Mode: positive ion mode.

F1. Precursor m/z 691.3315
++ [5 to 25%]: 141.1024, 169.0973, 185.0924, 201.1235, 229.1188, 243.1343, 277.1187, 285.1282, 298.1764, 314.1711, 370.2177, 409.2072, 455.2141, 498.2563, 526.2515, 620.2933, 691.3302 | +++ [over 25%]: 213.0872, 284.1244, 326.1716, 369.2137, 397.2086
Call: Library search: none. No confident formula. Low-mass fragments fit 169.0973 C8H13N2O2+, 141.1024 C7H13N2O+. RT = 3.2 min

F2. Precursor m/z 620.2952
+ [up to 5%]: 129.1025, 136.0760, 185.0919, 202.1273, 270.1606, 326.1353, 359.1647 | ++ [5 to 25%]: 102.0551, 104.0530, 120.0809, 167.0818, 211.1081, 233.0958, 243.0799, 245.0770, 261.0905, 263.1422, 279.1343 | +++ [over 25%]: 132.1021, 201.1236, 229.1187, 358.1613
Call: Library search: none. Candidate ion formulas, none certain: C32H43N3NaO8+ (score 0.15, explains 92%). Low-mass fragments fit 167.0818 C8H11N2O2+, 132.1021 C6H14NO2+, 102.0551 C4H8NO2+. RT = 3.3 min

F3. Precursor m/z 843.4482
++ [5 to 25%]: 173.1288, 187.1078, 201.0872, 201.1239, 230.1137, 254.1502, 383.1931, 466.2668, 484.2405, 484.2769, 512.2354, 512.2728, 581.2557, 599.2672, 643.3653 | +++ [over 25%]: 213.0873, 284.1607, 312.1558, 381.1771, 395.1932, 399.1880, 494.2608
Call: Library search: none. No confident formula. Low-mass fragments fit 173.1288 C8H17N2O2+. RT = 3.3 min

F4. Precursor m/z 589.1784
+ [up to 5%]: 102.0551, 120.0657, 138.0268, 139.0868, 160.0799, 186.0957, 195.0485, 242.1138 [C10H16N3O4+], 260.1245, 396.1407 | ++ [5 to 25%]: 141.0659 [C6H9N2O2+], 277.0822 [C13H13N2O5+], 296.0963, 378.1300 [C17H20N3O7+] | +++ [over 25%]: 137.0235 [C7H5O3+], 159.0766 [C6H11N2O3+], 166.0501 [C8H8NO3+], 185.0923 [C8H13N2O3+], 194.0450 [C9H8NO4+], 295.0928 [C13H15N2O6+]
Call: Tentative composition C26H29N4O12+. RT = 3.4 min

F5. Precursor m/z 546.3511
++ [5 to 25%]: 120.0809, 129.1024, 132.1018 [C6H14NO2+], 171.1130 [C8H15N2O2+], 173.1287 [C8H17N2O2+], 197.1286 [C10H17N2O2+], 216.1429, 219.1344 [C9H19N2O4+], 229.1549 [C11H21N2O3+], 243.1342 [C11H19N2O4+], 244.1379, 264.1432, 266.1873 [C14H24N3O2+], 284.1975 [C14H26N3O3+], 328.1666, 328.2238 [C16H30N3O4+], 332.2189 [C15H30N3O5+], 376.2238 | +++ [over 25%]: 187.1444 [C9H19N2O2+], 201.1236 [C9H17N2O3+], 215.1395 [C10H19N2O3+], 263.1394 [C14H19N2O3+]
Call: Tentative composition C25H48N5O8+. Another ion of the same compound would help confirm this. RT = 3.5 min

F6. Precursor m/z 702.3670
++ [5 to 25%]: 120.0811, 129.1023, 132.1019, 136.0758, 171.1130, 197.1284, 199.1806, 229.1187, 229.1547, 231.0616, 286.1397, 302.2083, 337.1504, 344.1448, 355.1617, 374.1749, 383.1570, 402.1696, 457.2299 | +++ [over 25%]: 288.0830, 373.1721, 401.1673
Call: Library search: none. No confident formula. Low-mass fragments fit 171.1130 C8H15N2O2+, 136.0758 C8H10NO+, 132.1019 C6H14NO2+. RT = 3.5 min

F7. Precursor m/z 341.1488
+ [up to 5%]: 121.0650 [C8H9O+], 121.0843, 131.0493, 138.0915, 152.0345, 167.0899, 183.1494, 194.0565, 194.0793, 209.0562, 252.1597, 296.1479 | ++ [5 to 25%]: 130.0653 [C9H8N+], 295.1195, 295.1445 [C18H19N2O2+ (CH2O2 lost)], 323.1383 | +++ [over 25%]: 120.0809, 166.0865 [C9H12NO2+ (C10H9NO2 lost)], 341.1499 [C19H21N2O4+ (precursor)]
Call: Likely formula C19H20N2O4 ([M+H]+, ion C19H21N2O4+). Likely class: Carboxylic acids and derivatives. RT = 3.6 min

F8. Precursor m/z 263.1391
+ [up to 5%]: 101.0598 [C5H9O2+ (C9H10N2O lost)], 113.0598 [C6H9O2+ (C8H10N2O lost)], 116.0707 [C5H10NO2+ (C9H9NO lost)], 121.1013 [C9H13+ (C5H6N2O3 lost)], 123.0804 [C8H11O+ (C6H8N2O2 lost)], 127.0755 [C7H11O2+ (C7H8N2O lost)], 146.0965 [C10H12N+ (C4H7NO3 lost)], 175.0280, 198.0914 [C13H12NO+ (CH7NO2 lost)], 205.1221 [C13H17O2+ (CH2N2O lost)], 223.0946, 235.1442 [C13H19N2O2+ (CO lost)], 236.1284 [C13H18NO3+ (HCN lost)], 244.0968 | ++ [5 to 25%]: 120.0808, 157.0497, 166.0864 [C9H12NO2+ (C5H7NO lost)], 169.0862 [C9H13O3+ (C5H6N2 lost)], 216.1023 [C13H14NO2+ (CH5NO lost)], 217.1061, 217.1333 [C13H17N2O+ (CH2O2 lost)] | +++ [over 25%]: 263.1393 [C14H19N2O3+ (precursor)]
Call: Tentative composition C14H19N2O3+. Possibly formed in the source. RT = 3.7 min

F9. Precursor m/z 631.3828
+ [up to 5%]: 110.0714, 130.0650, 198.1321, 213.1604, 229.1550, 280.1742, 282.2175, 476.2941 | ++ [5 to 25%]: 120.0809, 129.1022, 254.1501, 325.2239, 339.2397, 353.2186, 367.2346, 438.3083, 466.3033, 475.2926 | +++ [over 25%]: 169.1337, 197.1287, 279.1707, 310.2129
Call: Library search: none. No confident formula. Low-mass fragments fit 169.1337 C9H17N2O+. RT = 3.8 min

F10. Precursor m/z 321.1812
+ [up to 5%]: 121.0842, 133.1052 | ++ [5 to 25%]: 128.1070 [C7H14NO+ (C10H11NO3 lost)], 163.0948, 166.0864 [C9H12NO2+ (C8H13NO2 lost)], 190.0864 [C11H12NO2+ (C6H13NO2 lost)] | +++ [over 25%]: 120.0809, 132.1020 [C6H14NO2+ (C11H11NO2 lost)], 162.0915 [C10H12NO+ (C7H13NO3 lost)]
Call: [M+H]+ of C17H24N2O4; a weak lead is CC(=O)NC(Cc1ccccc1)C(=O)NC(CC(C)C)C(=O)O or something close to it. Likely class: Carboxylic acids and derivatives. RT = 4.0 min.
Structure candidates for C17H24N2O4 [M+H]+, most likely first: 21% CC(=O)NC(Cc1ccccc1)C(=O)NC(CC(C)C)C(=O)O; 79% not listed

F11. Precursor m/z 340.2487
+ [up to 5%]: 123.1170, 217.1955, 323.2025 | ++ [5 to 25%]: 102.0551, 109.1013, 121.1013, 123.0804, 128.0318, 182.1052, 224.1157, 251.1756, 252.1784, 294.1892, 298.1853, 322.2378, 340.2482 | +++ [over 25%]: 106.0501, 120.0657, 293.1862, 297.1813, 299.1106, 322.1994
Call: Likely formula C19H33NO4 ([M+H]+, ion C19H34NO4+). RT = 4.3 min

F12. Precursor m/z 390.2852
+ [up to 5%]: 121.0690, 217.1954, 227.0817, 235.2059, 308.2588, 355.2675 | ++ [5 to 25%]: 336.2537 [C20H34NO3+ (3 H2O lost)], 354.2643 [C20H36NO4+ (2 H2O lost)] | +++ [over 25%]: 102.0551 [C4H8NO2+], 120.0657
Call: Tentative composition C20H40NO6+. RT = 4.3 min.
Structure candidates for C20H39NO6 [M+H]+, most likely first: 8% CC(O)C(NC(=O)CCCCCCCC(O)CCCCCCCO)C(=O)O (in silico); 4% CC(O)C(NC(=O)CCCCCCCCC(O)CCCCCCO)C(=O)O (in silico); 3% CC(O)C(NC(=O)CC(O)CCCCCCCCCCCCCO)C(=O)O (in silico); 85% not listed

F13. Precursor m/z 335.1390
+ [up to 5%]: 101.0598 [C5H9O2+], 103.0543 [C8H7+], 107.0492 [C7H7O+], 109.0650 [C7H9O+], 111.0442, 111.0806 [C7H11O+], 113.0598 [C6H9O2+], 115.0755 [C6H11O2+], 120.0809, 123.0805 [C8H11O+], 131.0703 [C6H11O3+], 132.0525, 132.1021, 137.0962 [C9H13O+ (C11H6N2O2 lost)], 149.0599 [C9H9O2+ (C11H10N2O lost)], 169.0861 [C9H13O3+ (C11H6N2 lost)], 176.1072 [C11H14NO+ (C9H5NO2 lost)], 188.0901, 295.1156 | ++ [5 to 25%]: 131.0493 [C9H7O+], 187.0868 [C11H11N2O+ (C9H8O2 lost)] | +++ [over 25%]: 335.1394 [C20H19N2O3+ (precursor)]
Call: Likely formula C20H18N2O3 ([M+H]+, ion C20H19N2O3+). RT = 4.5 min.
Structure candidates for C20H18N2O3 [M+H]+, most likely first: 13% 3-(4-oxoquinazolin-3-yl)propyl (E)-3-phenylprop-2-enoate, O=C(C=Cc1ccccc1)OCCCn1cnc2ccccc2c1=O; 5% Cc1nc2ccccc2c(=O)n1CCOC(=O)C=Cc1ccccc1; 82% not listed

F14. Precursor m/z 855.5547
++ [5 to 25%]: 227.1755 [C12H23N2O2+], 326.2439 [C17H32N3O3+], 399.2247, 426.2782, 495.3011, 496.3499, 512.3080, 593.3665 | +++ [over 25%]: 181.0973 [C9H13N2O2+], 199.1077 [C9H15N2O3+], 294.1816 [C15H24N3O3+], 312.1917 [C15H26N3O4+], 363.2035, 381.2137, 397.2810, 425.2762, 476.2874, 494.2976, 506.3349 [C26H44N5O5+], 524.3447, 607.3810, 655.4388 [C32H59N6O8+]
Call: Tentative composition C41H75N8O11+. RT = 4.5 min

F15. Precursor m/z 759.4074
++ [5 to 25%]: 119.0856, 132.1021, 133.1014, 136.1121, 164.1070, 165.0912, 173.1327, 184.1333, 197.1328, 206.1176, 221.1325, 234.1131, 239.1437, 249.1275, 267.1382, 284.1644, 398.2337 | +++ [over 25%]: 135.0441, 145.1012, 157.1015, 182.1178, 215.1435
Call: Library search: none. Candidate ion formulas, none certain: C40H59N2O12+ (score 0.27, explains 100%). Low-mass fragments fit 173.1327 C13H17+, 165.0912 C10H13O2+, 164.1070 C10H14NO+, 157.1015 C12H13+, 145.1012 C11H13+, 136.1121 C9H14N+, 133.1014 C10H13+, 132.1021 C6H14NO2+, 119.0856 C9H11+. RT = 4.8 min

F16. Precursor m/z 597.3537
++ [5 to 25%]: 105.0701 [C8H9+], 119.0859 [C9H11+], 136.1125 [C9H14N+], 145.1014 [C11H13+], 147.0806 [C10H11O+], 164.1075 [C10H14NO+], 165.0915 [C10H13O2+], 169.1015 [C13H13+], 171.1172 [C13H15+], 173.1327 [C13H17+], 206.1179 [C12H16NO2+], 221.1329 [C17H17+], 232.1704 [C15H22NO+], 234.1128 [C13H16NO3+], 239.1435 [C17H19O+], 249.1278 [C18H17O+], 267.1383 [C18H19O2+] | +++ [over 25%]: 133.1013 [C10H13+], 157.1015 [C12H13+], 182.1178 [C10H16NO2+], 197.1329 [C15H17+], 215.1435 [C15H19O+]
Call: Tentative composition C34H49N2O7+. RT = 5.3 min

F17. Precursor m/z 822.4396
+ [up to 5%]: 201.1235 [C9H17N2O3+], 233.1651 [C14H21N2O+], 261.1600 [C15H21N2O2+], 422.2445 [C25H32N3O3+], 443.2657, 451.2423 | ++ [5 to 25%]: 120.0808, 231.1131 [C13H15N2O2+], 249.1237 [C13H17N2O3+], 272.1608 [C12H22N3O4+], 304.1742, 330.1816 [C18H24N3O3+], 345.2007, 362.2078 [C19H28N3O4+], 507.2607, 534.2795, 551.2868, 632.3449 | +++ [over 25%]: 303.1707 [C17H23N2O3+], 344.1973 [C19H26N3O3+], 450.2392, 533.2764
Call: [M+H]+ of C42H59N7O10; a weak lead is Nobilamide A, CC=C(NC(=O)C(C)NC(=O)C(NC(=O)C(NC(=O)C(Cc1ccccc1)NC(=O)C(CC(C)C)NC(=O)C(Cc1ccccc1)NC(C)=O)C(C)O)C(C)C)C(=O)O or something close to it. RT = 5.3 min.
Structure candidates for C42H59N7O10 [M+H]+, most likely first: 36% Nobilamide A, CC=C(NC(=O)C(C)NC(=O)C(NC(=O)C(NC(=O)C(Cc1ccccc1)NC(=O)C(CC(C)C)NC(=O)C(Cc1ccccc1)NC(C)=O)C(C)O)C(C)C)C(=O)O; 64% not listed

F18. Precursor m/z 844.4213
+ [up to 5%]: 542.2602, 545.2736, 573.2698, 600.3148, 644.3428, 645.3460, 655.3458, 671.3533, 672.3387, 699.3842, 716.3832, 744.3785, 756.4028, 761.3864, 800.3963, 800.4337 [C41H59N7NaO8+ (CO2 lost)], 801.4348, 826.4127 [C42H57N7NaO9+ (H2O lost)], 827.4145 | ++ [5 to 25%]: 715.3801 [C37H52N6NaO7+ (C5H7NO3 lost)], 743.3747 | +++ [over 25%]: 844.4225 [C42H59N7NaO10+ (precursor)]
Call: Likely formula C42H59N7O10 ([M+Na]+, ion C42H59N7NaO10+). RT = 5.3 min.
Structure candidates for C42H59N7O10 [M+Na]+, most likely first: 43% Nobilamide A, CC=C(NC(=O)C(C)NC(=O)C(NC(=O)C(NC(=O)C(Cc1ccccc1)NC(=O)C(CC(C)C)NC(=O)C(Cc1ccccc1)NC(C)=O)C(C)O)C(C)C)C(=O)O; 57% not listed

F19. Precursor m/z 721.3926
+ [up to 5%]: 210.9537, 314.1341 [C13H20N3O6+], 345.2014, 352.3263, 497.4146 | ++ [5 to 25%]: 120.0810, 231.1135 [C13H15N2O2+], 233.1648 [C14H21N2O+], 249.1235 [C13H17N2O3+], 304.1748, 330.1812 [C18H24N3O3+], 551.2874 [C30H39N4O6+ (C8H14N2O2 lost)], 604.3484 [C34H46N5O5+ (C4H7NO3 lost)] | +++ [over 25%]: 303.1709 [C17H23N2O3+], 344.1973 [C19H26N3O3+], 450.2400 [C26H32N3O4+], 533.2765 [C30H37N4O5+ (C8H16N2O3 lost)]
Call: Likely formula C38H52N6O8 ([M+H]+, ion C38H53N6O8+). RT = 5.3 min.
Structure candidates, most likely first: 15% CC=C(NC(=O)C(Cc1ccccc1)NC(=O)C(CC(C)C)NC(=O)C(Cc1ccccc1)NC(C)=O)C(=O)NC(C(=O)NC(C)C(=O)O)C(C)C as [M+H]+ (in silico); 9% Nobilamide C, CC(=O)NC(Cc1ccccc1)C(=O)NC(CC(C)C)C(=O)NC(Cc1ccccc1)C(=O)NC(C(=O)NC(C(=O)NC(C)C(=O)O)C(C)C)C(C)O as [M+H-H2O]+; 76% not listed

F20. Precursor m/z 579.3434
++ [5 to 25%]: 105.0699 [C8H9+], 109.0649 [C7H9O+], 117.0701 [C9H9+], 119.0856 [C9H11+], 136.1124 [C9H14N+], 140.0707 [C7H10NO2+], 159.1170 [C12H15+], 164.1071 [C10H14NO+], 197.1328 [C15H17+], 207.1169 [C16H15+], 221.1329 [C17H17+], 232.1334 [C14H18NO2+], 249.1274 [C18H17O+], 290.1388 [C16H20NO4+], 398.2326 [C24H32NO4+ (C10H15NO2 lost)], 430.2386 [C28H32NO3+ (C6H15NO3 lost)], 448.2487 [C28H34NO4+ (C6H13NO2 lost)] | +++ [over 25%]: 135.0442 [C8H7O2+], 145.1014 [C11H13+], 182.1178 [C10H16NO2+], 239.1436 [C17H19O+], 267.1383 [C18H19O2+]
Call: Tentative composition C34H47N2O6+. RT = 5.3 min

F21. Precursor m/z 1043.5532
+++ [over 25%]: 136.0758 [C8H10NO+], 212.1034 [C9H14N3O3+], 278.1138 [C13H16N3O4+], 392.1574, 409.2816, 427.2911, 507.3174, 617.3669, 621.3614, 638.3878, 767.3981, 801.4551, 898.4699, 915.4964, 932.5227, 991.4933, 992.4774, 1008.5178 [C48H70N11O13+ (H2O + NH3 lost)], 1009.5012, 1025.5452 [C48H73N12O13+ (H2O lost)], 1026.5291 [C48H72N11O14+ (NH3 lost)], 1043.5525 [C48H75N12O14+ (precursor)]
Call: [M+H]+ of C48H74N12O14; a weak lead is epichlicin, CCCCCCCCCCCC1CC(=O)NC(CC(N)=O)C(=O)NC(Cc2ccc(O)cc2)C(=O)NC(CC(N)=O)C(=O)NC(CCC(N)=O)C(=O)NC(CO)C(=O)NC(CC(N)=O)C(=O)N2CCCC2C(=O)N1 or something close to it. RT = 5.3 min

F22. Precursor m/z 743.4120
++ [5 to 25%]: 119.0857 [C9H11+], 133.1012 [C10H13+], 145.1014 [C11H13+], 147.1170 [C11H15+], 157.1015 [C12H13+], 159.1170 [C12H15+], 164.1073 [C10H14NO+], 171.1169 [C13H15+], 209.1328 [C16H17+], 233.1327 [C18H17+], 260.1282 [C15H18NO3+], 266.1541 [C18H20NO+], 268.1696 [C18H22NO+], 269.1537 [C18H21O2+], 382.2383 [C24H32NO3+], 449.2800 [C28H37N2O3+], 563.3480 [C34H47N2O5+ (C6H12O6 lost)] | +++ [over 25%]: 182.1179 [C10H16NO2+], 223.1487 [C17H19+], 234.1127 [C13H16NO3+], 251.1435 [C18H19O+], 432.2534 [C28H34NO3+]
Call: [M+H]+ of C40H58N2O11; a weak lead is CC(C=CC=CC=CCNC(=O)C(CC(C)C)OC1OC(CO)C(O)C(O)C1O)=CC=CC=C(C)C(O)CC(=O)NC(C)=CC=CC=CC(C)C(=O)O or something close to it. RT = 5.6 min.
Structure candidates for C40H58N2O11 [M+H]+, most likely first: 35% CC(C=CC=CC=CCNC(=O)C(CC(C)C)OC1OC(CO)C(O)C(O)C1O)=CC=CC=C(C)C(O)CC(=O)NC(C)=CC=CC=CC(C)C(=O)O; 8% CC(C=CC=CC=CCNC(=O)C(O)CC(C)C)=CC=CC=C(C)C(O)CC(=O)NC(C)=CC=CC=CC(C)C(=O)OC1OC(CO)C(O)C(O)C1O; 57% not listed

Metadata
Source: Bacillus sp. BK100
MS platform: Q Exactive
Preparation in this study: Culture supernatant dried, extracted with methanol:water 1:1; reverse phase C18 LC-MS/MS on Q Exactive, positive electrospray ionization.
Sample metadata: strain: Bacillus sp. BK100; extract: methanol-water (1:1); medium: R2A; material: culture supernatant; method: C18 reverse phase, positive mode, Q Exactive
Dataset: Populus trees 153 microbial isolates
Keywords: Populus tree, Plant-microbiome
Accession: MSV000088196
